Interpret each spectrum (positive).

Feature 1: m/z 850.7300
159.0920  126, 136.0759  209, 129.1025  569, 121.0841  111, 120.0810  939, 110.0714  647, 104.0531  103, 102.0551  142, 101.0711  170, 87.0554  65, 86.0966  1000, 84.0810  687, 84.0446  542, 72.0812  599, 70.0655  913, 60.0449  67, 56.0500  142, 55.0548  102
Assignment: By mass alone: 159.0920 C10H11N2+, 136.0759 C8H10NO+, 129.1025 C6H13N2O+, 120.0810 C8H10N+, 110.0714 C5H8N3+, 102.0551 C4H8NO2+, 101.0711 C4H9N2O+, 87.0554 C3H7N2O+, 86.0966 C5H12N+, 84.0810 C5H10N+, 84.0446 C4H6NO+, 72.0812 C4H10N+, 70.0655 C4H8N+, 60.0449 C2H6NO+, 56.0500 C3H6N+, 55.0548 C4H7+. Often a marker: 136.0759 (tyrosine immonium), 120.0810 (phenylalanine immonium), 110.0714 (histidine immonium); isomers are possible. No confident formula. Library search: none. Observed at 276 s.

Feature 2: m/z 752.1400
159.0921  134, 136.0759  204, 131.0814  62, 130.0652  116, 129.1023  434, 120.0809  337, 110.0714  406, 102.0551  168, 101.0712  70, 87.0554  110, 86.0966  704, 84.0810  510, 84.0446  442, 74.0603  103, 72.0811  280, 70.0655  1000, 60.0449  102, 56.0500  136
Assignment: By mass alone: 159.0921 C10H11N2+, 136.0759 C8H10NO+, 131.0814 C5H11N2O2+, 130.0652 C9H8N+, 129.1023 C6H13N2O+, 120.0809 C8H10N+, 110.0714 C5H8N3+, 102.0551 C4H8NO2+, 101.0712 C4H9N2O+, 87.0554 C3H7N2O+, 86.0966 C5H12N+, 84.0810 C5H10N+, 84.0446 C4H6NO+, 74.0603 C3H8NO+, 72.0811 C4H10N+, 70.0655 C4H8N+, 60.0449 C2H6NO+, 56.0500 C3H6N+. Often a marker: 136.0759 (tyrosine immonium), 120.0809 (phenylalanine immonium), 110.0714 (histidine immonium); isomers are possible. No confident formula. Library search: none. Observed at 276 s.

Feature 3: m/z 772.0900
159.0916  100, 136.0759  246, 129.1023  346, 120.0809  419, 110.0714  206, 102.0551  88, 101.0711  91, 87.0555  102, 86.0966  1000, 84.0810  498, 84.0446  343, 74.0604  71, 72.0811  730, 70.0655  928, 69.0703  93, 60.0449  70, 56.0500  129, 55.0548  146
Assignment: By mass alone: 159.0916 C10H11N2+, 136.0759 C8H10NO+, 129.1023 C6H13N2O+, 120.0809 C8H10N+, 110.0714 C5H8N3+, 102.0551 C4H8NO2+, 101.0711 C4H9N2O+, 87.0555 C3H7N2O+, 86.0966 C5H12N+, 84.0810 C5H10N+, 84.0446 C4H6NO+, 74.0604 C3H8NO+, 72.0811 C4H10N+, 70.0655 C4H8N+, 69.0703 C5H9+, 60.0449 C2H6NO+, 56.0500 C3H6N+, 55.0548 C4H7+. Often a marker: 136.0759 (tyrosine immonium), 120.0809 (phenylalanine immonium), 110.0714 (histidine immonium); isomers are possible. No confident formula. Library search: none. Observed at 279 s.

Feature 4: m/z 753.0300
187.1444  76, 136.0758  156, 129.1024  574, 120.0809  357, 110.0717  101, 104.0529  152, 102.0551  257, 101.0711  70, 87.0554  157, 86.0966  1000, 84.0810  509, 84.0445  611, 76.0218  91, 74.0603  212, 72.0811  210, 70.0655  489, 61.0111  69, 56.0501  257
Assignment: By mass alone: 136.0758 C8H10NO+, 129.1024 C6H13N2O+, 120.0809 C8H10N+, 102.0551 C4H8NO2+, 101.0711 C4H9N2O+, 87.0554 C3H7N2O+, 86.0966 C5H12N+, 84.0810 C5H10N+, 84.0445 C4H6NO+, 74.0603 C3H8NO+, 72.0811 C4H10N+, 70.0655 C4H8N+, 56.0501 C3H6N+. Often a marker: 136.0758 (tyrosine immonium), 120.0809 (phenylalanine immonium), 86.0966 (leucine or isoleucine immonium); isomers are possible. No confident formula. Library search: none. Observed at 286 s.

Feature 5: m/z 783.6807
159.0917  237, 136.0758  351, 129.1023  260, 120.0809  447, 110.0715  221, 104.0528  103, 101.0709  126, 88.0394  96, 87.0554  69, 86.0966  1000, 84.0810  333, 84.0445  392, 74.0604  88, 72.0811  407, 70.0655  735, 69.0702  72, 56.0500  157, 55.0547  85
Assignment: By mass alone: 159.0917 C10H11N2+, 136.0758 C8H10NO+, 129.1023 C6H13N2O+, 120.0809 C8H10N+, 110.0715 C5H8N3+, 101.0709 C4H9N2O+, 88.0394 C3H6NO2+, 87.0554 C3H7N2O+, 86.0966 C5H12N+, 84.0810 C5H10N+, 84.0445 C4H6NO+, 74.0604 C3H8NO+, 72.0811 C4H10N+, 70.0655 C4H8N+, 69.0702 C5H9+, 56.0500 C3H6N+, 55.0547 C4H7+. Often a marker: 159.0917 (tryptophan immonium), 136.0758 (tyrosine immonium), 120.0809 (phenylalanine immonium); isomers are possible. No confident formula. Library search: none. Observed at 289 s.

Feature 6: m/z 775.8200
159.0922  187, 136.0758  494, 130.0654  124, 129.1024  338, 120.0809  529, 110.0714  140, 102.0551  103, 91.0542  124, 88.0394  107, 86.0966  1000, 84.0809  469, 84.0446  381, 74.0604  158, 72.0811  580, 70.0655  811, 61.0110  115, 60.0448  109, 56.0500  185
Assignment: By mass alone: 159.0922 C10H11N2+, 136.0758 C8H10NO+, 130.0654 C9H8N+, 129.1024 C6H13N2O+, 120.0809 C8H10N+, 110.0714 C5H8N3+, 102.0551 C4H8NO2+, 91.0542 C7H7+, 88.0394 C3H6NO2+, 86.0966 C5H12N+, 84.0809 C5H10N+, 84.0446 C4H6NO+, 74.0604 C3H8NO+, 72.0811 C4H10N+, 70.0655 C4H8N+, 60.0448 C2H6NO+, 56.0500 C3H6N+. Often a marker: 159.0922 (tryptophan immonium), 136.0758 (tyrosine immonium), 120.0809 (phenylalanine immonium); isomers are possible. No confident formula. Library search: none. Observed at 290 s.

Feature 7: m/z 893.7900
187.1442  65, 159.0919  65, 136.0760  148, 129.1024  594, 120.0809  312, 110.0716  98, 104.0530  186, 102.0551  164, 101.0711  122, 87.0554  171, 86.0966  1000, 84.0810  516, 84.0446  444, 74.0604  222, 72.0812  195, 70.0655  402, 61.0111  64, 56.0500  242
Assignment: By mass alone: 159.0919 C10H11N2+, 136.0760 C8H10NO+, 129.1024 C6H13N2O+, 120.0809 C8H10N+, 110.0716 C5H8N3+, 102.0551 C4H8NO2+, 101.0711 C4H9N2O+, 87.0554 C3H7N2O+, 86.0966 C5H12N+, 84.0810 C5H10N+, 84.0446 C4H6NO+, 74.0604 C3H8NO+, 72.0812 C4H10N+, 70.0655 C4H8N+, 56.0500 C3H6N+. Often a marker: 120.0809 (phenylalanine immonium), 86.0966 (leucine or isoleucine immonium), 84.0810 (lysine or pipecolate immonium); isomers are possible. No confident formula. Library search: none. Observed at 292 s.

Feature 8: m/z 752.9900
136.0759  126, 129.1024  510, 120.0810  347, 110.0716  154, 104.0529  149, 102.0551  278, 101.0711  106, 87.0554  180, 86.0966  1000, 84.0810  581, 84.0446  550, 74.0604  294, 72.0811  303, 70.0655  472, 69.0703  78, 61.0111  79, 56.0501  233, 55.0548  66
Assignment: By mass alone: 136.0759 C8H10NO+, 129.1024 C6H13N2O+, 120.0810 C8H10N+, 110.0716 C5H8N3+, 102.0551 C4H8NO2+, 101.0711 C4H9N2O+, 87.0554 C3H7N2O+, 86.0966 C5H12N+, 84.0810 C5H10N+, 84.0446 C4H6NO+, 74.0604 C3H8NO+, 72.0811 C4H10N+, 70.0655 C4H8N+, 69.0703 C5H9+, 56.0501 C3H6N+, 55.0548 C4H7+. Often a marker: 120.0810 (phenylalanine immonium), 110.0716 (histidine immonium), 86.0966 (leucine or isoleucine immonium); isomers are possible. No confident formula. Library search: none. Observed at 294 s.

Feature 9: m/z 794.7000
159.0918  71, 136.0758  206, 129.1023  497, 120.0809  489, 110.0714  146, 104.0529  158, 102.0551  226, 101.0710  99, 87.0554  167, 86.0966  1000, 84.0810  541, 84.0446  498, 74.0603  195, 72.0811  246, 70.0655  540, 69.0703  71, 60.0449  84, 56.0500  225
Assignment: By mass alone: 159.0918 C10H11N2+, 136.0758 C8H10NO+, 129.1023 C6H13N2O+, 120.0809 C8H10N+, 110.0714 C5H8N3+, 102.0551 C4H8NO2+, 101.0710 C4H9N2O+, 87.0554 C3H7N2O+, 86.0966 C5H12N+, 84.0810 C5H10N+, 84.0446 C4H6NO+, 74.0603 C3H8NO+, 72.0811 C4H10N+, 70.0655 C4H8N+, 69.0703 C5H9+, 60.0449 C2H6NO+, 56.0500 C3H6N+. Often a marker: 136.0758 (tyrosine immonium), 120.0809 (phenylalanine immonium), 86.0966 (leucine or isoleucine immonium); isomers are possible. No confident formula. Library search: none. Observed at 301 s.

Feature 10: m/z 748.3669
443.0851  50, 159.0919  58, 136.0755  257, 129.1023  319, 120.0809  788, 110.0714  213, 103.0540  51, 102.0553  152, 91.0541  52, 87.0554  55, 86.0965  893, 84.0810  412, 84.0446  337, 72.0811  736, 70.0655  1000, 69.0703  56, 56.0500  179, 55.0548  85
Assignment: By mass alone: 159.0919 C10H11N2+, 129.1023 C6H13N2O+, 120.0809 C8H10N+, 110.0714 C5H8N3+, 103.0540 C8H7+, 102.0553 C4H8NO2+, 91.0541 C7H7+, 87.0554 C3H7N2O+, 86.0965 C5H12N+, 84.0810 C5H10N+, 84.0446 C4H6NO+, 72.0811 C4H10N+, 70.0655 C4H8N+, 69.0703 C5H9+, 56.0500 C3H6N+, 55.0548 C4H7+. Often a marker: 120.0809 (phenylalanine immonium), 110.0714 (histidine immonium), 86.0965 (leucine or isoleucine immonium); isomers are possible. No confident formula. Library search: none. Observed at 308 s.

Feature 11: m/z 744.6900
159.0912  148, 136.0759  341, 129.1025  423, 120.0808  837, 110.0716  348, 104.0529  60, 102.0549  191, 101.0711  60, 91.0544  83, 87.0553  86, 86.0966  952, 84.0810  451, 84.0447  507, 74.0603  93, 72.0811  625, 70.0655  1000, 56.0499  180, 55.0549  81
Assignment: By mass alone: 159.0912 C10H11N2+, 136.0759 C8H10NO+, 129.1025 C6H13N2O+, 120.0808 C8H10N+, 110.0716 C5H8N3+, 102.0549 C4H8NO2+, 101.0711 C4H9N2O+, 91.0544 C7H7+, 87.0553 C3H7N2O+, 86.0966 C5H12N+, 84.0810 C5H10N+, 84.0447 C4H6NO+, 74.0603 C3H8NO+, 72.0811 C4H10N+, 70.0655 C4H8N+, 56.0499 C3H6N+, 55.0549 C4H7+. Often a marker: 136.0759 (tyrosine immonium), 120.0808 (phenylalanine immonium), 110.0716 (histidine immonium); isomers are possible. No confident formula. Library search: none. Observed at 310 s.

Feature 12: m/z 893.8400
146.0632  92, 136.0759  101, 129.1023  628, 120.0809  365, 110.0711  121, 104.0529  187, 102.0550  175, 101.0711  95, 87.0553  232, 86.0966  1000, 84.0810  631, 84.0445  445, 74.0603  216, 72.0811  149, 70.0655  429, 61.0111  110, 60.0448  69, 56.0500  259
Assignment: By mass alone: 136.0759 C8H10NO+, 129.1023 C6H13N2O+, 120.0809 C8H10N+, 110.0711 C5H8N3+, 102.0550 C4H8NO2+, 101.0711 C4H9N2O+, 87.0553 C3H7N2O+, 86.0966 C5H12N+, 84.0810 C5H10N+, 84.0445 C4H6NO+, 74.0603 C3H8NO+, 72.0811 C4H10N+, 70.0655 C4H8N+, 60.0448 C2H6NO+, 56.0500 C3H6N+. Often a marker: 120.0809 (phenylalanine immonium), 86.0966 (leucine or isoleucine immonium), 84.0810 (lysine or pipecolate immonium); isomers are possible. No confident formula. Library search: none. Observed at 313 s.

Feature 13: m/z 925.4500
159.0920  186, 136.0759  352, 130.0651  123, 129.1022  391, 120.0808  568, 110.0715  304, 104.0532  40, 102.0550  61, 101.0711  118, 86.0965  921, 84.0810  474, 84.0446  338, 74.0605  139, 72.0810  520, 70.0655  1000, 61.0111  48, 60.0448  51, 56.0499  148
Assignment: By mass alone: 159.0920 C10H11N2+, 136.0759 C8H10NO+, 130.0651 C9H8N+, 129.1022 C6H13N2O+, 120.0808 C8H10N+, 110.0715 C5H8N3+, 102.0550 C4H8NO2+, 101.0711 C4H9N2O+, 86.0965 C5H12N+, 84.0810 C5H10N+, 84.0446 C4H6NO+, 74.0605 C3H8NO+, 72.0810 C4H10N+, 70.0655 C4H8N+, 60.0448 C2H6NO+, 56.0499 C3H6N+. Often a marker: 159.0920 (tryptophan immonium), 136.0759 (tyrosine immonium), 120.0808 (phenylalanine immonium); isomers are possible. No confident formula. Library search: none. Observed at 314 s.

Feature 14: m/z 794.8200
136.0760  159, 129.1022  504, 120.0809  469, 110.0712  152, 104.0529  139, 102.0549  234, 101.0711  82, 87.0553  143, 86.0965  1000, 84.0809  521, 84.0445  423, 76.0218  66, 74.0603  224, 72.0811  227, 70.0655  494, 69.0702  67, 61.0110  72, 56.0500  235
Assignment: By mass alone: 136.0760 C8H10NO+, 129.1022 C6H13N2O+, 120.0809 C8H10N+, 110.0712 C5H8N3+, 102.0549 C4H8NO2+, 101.0711 C4H9N2O+, 87.0553 C3H7N2O+, 86.0965 C5H12N+, 84.0809 C5H10N+, 84.0445 C4H6NO+, 74.0603 C3H8NO+, 72.0811 C4H10N+, 70.0655 C4H8N+, 69.0702 C5H9+, 56.0500 C3H6N+. Often a marker: 136.0760 (tyrosine immonium), 120.0809 (phenylalanine immonium), 110.0712 (histidine immonium); isomers are possible. No confident formula. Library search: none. Observed at 317 s.

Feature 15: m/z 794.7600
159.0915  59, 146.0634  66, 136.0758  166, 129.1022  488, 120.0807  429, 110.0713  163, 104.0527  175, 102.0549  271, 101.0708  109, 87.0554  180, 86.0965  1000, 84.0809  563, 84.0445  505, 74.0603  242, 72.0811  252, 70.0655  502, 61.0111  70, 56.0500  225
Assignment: By mass alone: 159.0915 C10H11N2+, 136.0758 C8H10NO+, 129.1022 C6H13N2O+, 120.0807 C8H10N+, 110.0713 C5H8N3+, 102.0549 C4H8NO2+, 101.0708 C4H9N2O+, 87.0554 C3H7N2O+, 86.0965 C5H12N+, 84.0809 C5H10N+, 84.0445 C4H6NO+, 74.0603 C3H8NO+, 72.0811 C4H10N+, 70.0655 C4H8N+, 56.0500 C3H6N+. Often a marker: 136.0758 (tyrosine immonium), 120.0807 (phenylalanine immonium), 110.0713 (histidine immonium); isomers are possible. No confident formula. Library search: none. Observed at 319 s.

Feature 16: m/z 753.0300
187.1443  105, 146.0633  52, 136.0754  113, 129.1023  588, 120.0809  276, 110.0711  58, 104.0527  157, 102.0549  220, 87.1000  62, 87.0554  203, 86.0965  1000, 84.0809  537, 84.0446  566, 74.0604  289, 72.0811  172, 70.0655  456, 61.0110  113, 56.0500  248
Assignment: By mass alone: 129.1023 C6H13N2O+, 120.0809 C8H10N+, 110.0711 C5H8N3+, 102.0549 C4H8NO2+, 87.0554 C3H7N2O+, 86.0965 C5H12N+, 84.0809 C5H10N+, 84.0446 C4H6NO+, 74.0604 C3H8NO+, 72.0811 C4H10N+, 70.0655 C4H8N+, 56.0500 C3H6N+. Often a marker: 120.0809 (phenylalanine immonium), 86.0965 (leucine or isoleucine immonium), 84.0809 (lysine or pipecolate immonium); isomers are possible. No confident formula. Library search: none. Observed at 324 s.

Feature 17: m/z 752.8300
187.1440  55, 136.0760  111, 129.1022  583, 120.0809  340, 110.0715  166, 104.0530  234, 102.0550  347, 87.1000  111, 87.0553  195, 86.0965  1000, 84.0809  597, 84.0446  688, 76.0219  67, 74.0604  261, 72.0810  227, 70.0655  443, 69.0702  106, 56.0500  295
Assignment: By mass alone: 136.0760 C8H10NO+, 129.1022 C6H13N2O+, 120.0809 C8H10N+, 110.0715 C5H8N3+, 102.0550 C4H8NO2+, 87.0553 C3H7N2O+, 86.0965 C5H12N+, 84.0809 C5H10N+, 84.0446 C4H6NO+, 74.0604 C3H8NO+, 72.0810 C4H10N+, 70.0655 C4H8N+, 69.0702 C5H9+, 56.0500 C3H6N+. Often a marker: 120.0809 (phenylalanine immonium), 110.0715 (histidine immonium), 86.0965 (leucine or isoleucine immonium); isomers are possible. No confident formula. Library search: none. Observed at 325 s.

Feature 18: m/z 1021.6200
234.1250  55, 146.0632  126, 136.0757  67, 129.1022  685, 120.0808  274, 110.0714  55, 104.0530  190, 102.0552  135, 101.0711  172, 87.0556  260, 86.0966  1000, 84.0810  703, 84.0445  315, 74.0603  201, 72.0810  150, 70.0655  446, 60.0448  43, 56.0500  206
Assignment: By mass alone: 136.0757 C8H10NO+, 129.1022 C6H13N2O+, 120.0808 C8H10N+, 110.0714 C5H8N3+, 102.0552 C4H8NO2+, 101.0711 C4H9N2O+, 87.0556 C3H7N2O+, 86.0966 C5H12N+, 84.0810 C5H10N+, 84.0445 C4H6NO+, 74.0603 C3H8NO+, 72.0810 C4H10N+, 70.0655 C4H8N+, 56.0500 C3H6N+. Often a marker: 120.0808 (phenylalanine immonium), 86.0966 (leucine or isoleucine immonium), 84.0810 (lysine or pipecolate immonium); isomers are possible. No confident formula. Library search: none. Observed at 329 s.

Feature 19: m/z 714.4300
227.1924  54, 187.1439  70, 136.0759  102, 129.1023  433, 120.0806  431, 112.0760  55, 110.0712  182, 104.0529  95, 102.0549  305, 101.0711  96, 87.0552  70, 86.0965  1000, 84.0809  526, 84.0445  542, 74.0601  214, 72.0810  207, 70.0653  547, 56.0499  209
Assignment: By mass alone: 136.0759 C8H10NO+, 129.1023 C6H13N2O+, 120.0806 C8H10N+, 112.0760 C6H10NO+, 110.0712 C5H8N3+, 102.0549 C4H8NO2+, 101.0711 C4H9N2O+, 87.0552 C3H7N2O+, 86.0965 C5H12N+, 84.0809 C5H10N+, 84.0445 C4H6NO+, 74.0601 C3H8NO+, 72.0810 C4H10N+, 70.0653 C4H8N+, 56.0499 C3H6N+. Often a marker: 120.0806 (phenylalanine immonium), 110.0712 (histidine immonium), 86.0965 (leucine or isoleucine immonium); isomers are possible. No confident formula. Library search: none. Observed at 333 s.

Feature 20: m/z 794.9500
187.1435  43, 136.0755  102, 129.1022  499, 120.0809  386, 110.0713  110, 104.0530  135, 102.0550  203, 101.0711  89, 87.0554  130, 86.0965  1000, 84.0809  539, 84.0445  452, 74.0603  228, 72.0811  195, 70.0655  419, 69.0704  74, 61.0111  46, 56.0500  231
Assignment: By mass alone: 129.1022 C6H13N2O+, 120.0809 C8H10N+, 110.0713 C5H8N3+, 102.0550 C4H8NO2+, 101.0711 C4H9N2O+, 87.0554 C3H7N2O+, 86.0965 C5H12N+, 84.0809 C5H10N+, 84.0445 C4H6NO+, 74.0603 C3H8NO+, 72.0811 C4H10N+, 70.0655 C4H8N+, 69.0704 C5H9+, 56.0500 C3H6N+. Often a marker: 120.0809 (phenylalanine immonium), 86.0965 (leucine or isoleucine immonium), 84.0809 (lysine or pipecolate immonium); isomers are possible. No confident formula. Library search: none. Observed at 333 s.

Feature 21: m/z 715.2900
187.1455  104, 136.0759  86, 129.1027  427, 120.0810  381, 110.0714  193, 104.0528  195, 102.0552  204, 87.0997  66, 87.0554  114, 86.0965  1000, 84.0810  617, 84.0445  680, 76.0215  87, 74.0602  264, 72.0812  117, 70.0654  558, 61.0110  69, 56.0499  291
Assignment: By mass alone: 136.0759 C8H10NO+, 129.1027 C6H13N2O+, 120.0810 C8H10N+, 110.0714 C5H8N3+, 102.0552 C4H8NO2+, 87.0554 C3H7N2O+, 86.0965 C5H12N+, 84.0810 C5H10N+, 84.0445 C4H6NO+, 74.0602 C3H8NO+, 72.0812 C4H10N+, 70.0654 C4H8N+, 56.0499 C3H6N+. Often a marker: 120.0810 (phenylalanine immonium), 110.0714 (histidine immonium), 86.0965 (leucine or isoleucine immonium); isomers are possible. Ranked ion formulas (unconfirmed): C36H47N2O11S+ 0.09. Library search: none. Observed at 334 s.

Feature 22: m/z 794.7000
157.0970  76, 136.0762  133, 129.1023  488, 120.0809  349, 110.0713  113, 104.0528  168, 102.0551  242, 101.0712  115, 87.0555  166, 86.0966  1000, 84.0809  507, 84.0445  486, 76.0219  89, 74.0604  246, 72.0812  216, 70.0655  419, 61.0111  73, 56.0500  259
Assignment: By mass alone: 136.0762 C8H10NO+, 129.1023 C6H13N2O+, 120.0809 C8H10N+, 110.0713 C5H8N3+, 102.0551 C4H8NO2+, 101.0712 C4H9N2O+, 87.0555 C3H7N2O+, 86.0966 C5H12N+, 84.0809 C5H10N+, 84.0445 C4H6NO+, 74.0604 C3H8NO+, 72.0812 C4H10N+, 70.0655 C4H8N+, 56.0500 C3H6N+. Often a marker: 120.0809 (phenylalanine immonium), 86.0966 (leucine or isoleucine immonium), 84.0809 (lysine or pipecolate immonium); isomers are possible. No confident formula. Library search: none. Observed at 335 s.

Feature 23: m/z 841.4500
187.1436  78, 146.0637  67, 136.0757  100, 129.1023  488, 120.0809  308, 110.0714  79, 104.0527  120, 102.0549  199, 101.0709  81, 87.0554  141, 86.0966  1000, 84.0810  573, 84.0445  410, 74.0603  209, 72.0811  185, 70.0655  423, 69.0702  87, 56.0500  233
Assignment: By mass alone: 136.0757 C8H10NO+, 129.1023 C6H13N2O+, 120.0809 C8H10N+, 110.0714 C5H8N3+, 102.0549 C4H8NO2+, 101.0709 C4H9N2O+, 87.0554 C3H7N2O+, 86.0966 C5H12N+, 84.0810 C5H10N+, 84.0445 C4H6NO+, 74.0603 C3H8NO+, 72.0811 C4H10N+, 70.0655 C4H8N+, 69.0702 C5H9+, 56.0500 C3H6N+. Often a marker: 120.0809 (phenylalanine immonium), 86.0966 (leucine or isoleucine immonium), 84.0810 (lysine or pipecolate immonium); isomers are possible. No confident formula. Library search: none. Observed at 336 s.

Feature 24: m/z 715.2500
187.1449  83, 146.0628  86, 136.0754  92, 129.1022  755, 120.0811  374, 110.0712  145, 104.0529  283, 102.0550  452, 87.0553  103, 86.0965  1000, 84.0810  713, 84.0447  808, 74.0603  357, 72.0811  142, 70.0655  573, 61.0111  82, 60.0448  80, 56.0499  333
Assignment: By mass alone: 129.1022 C6H13N2O+, 120.0811 C8H10N+, 110.0712 C5H8N3+, 102.0550 C4H8NO2+, 87.0553 C3H7N2O+, 86.0965 C5H12N+, 84.0810 C5H10N+, 84.0447 C4H6NO+, 74.0603 C3H8NO+, 72.0811 C4H10N+, 70.0655 C4H8N+, 60.0448 C2H6NO+, 56.0499 C3H6N+. Often a marker: 120.0811 (phenylalanine immonium), 86.0965 (leucine or isoleucine immonium), 84.0810 (lysine or pipecolate immonium); isomers are possible. No confident formula. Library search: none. Observed at 339 s.

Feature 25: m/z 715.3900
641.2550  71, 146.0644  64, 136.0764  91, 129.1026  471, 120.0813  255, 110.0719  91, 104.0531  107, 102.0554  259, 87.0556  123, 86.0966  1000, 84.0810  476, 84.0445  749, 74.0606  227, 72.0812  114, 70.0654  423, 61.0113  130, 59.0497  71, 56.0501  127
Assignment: By mass alone: 136.0764 C8H10NO+, 129.1026 C6H13N2O+, 120.0813 C8H10N+, 102.0554 C4H8NO2+, 87.0556 C3H7N2O+, 86.0966 C5H12N+, 84.0810 C5H10N+, 84.0445 C4H6NO+, 74.0606 C3H8NO+, 72.0812 C4H10N+, 70.0654 C4H8N+, 59.0497 C3H7O+, 56.0501 C3H6N+. Often a marker: 120.0813 (phenylalanine immonium), 86.0966 (leucine or isoleucine immonium), 84.0810 (lysine or pipecolate immonium); isomers are possible. No confident formula. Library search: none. Observed at 346 s.

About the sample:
Organism: Mus musculus
Acquired on: Q Exactive
Method: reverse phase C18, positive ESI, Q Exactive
Extract: methanol-water (1:1)
Study: ABX 3D Mouse Plates 1-16
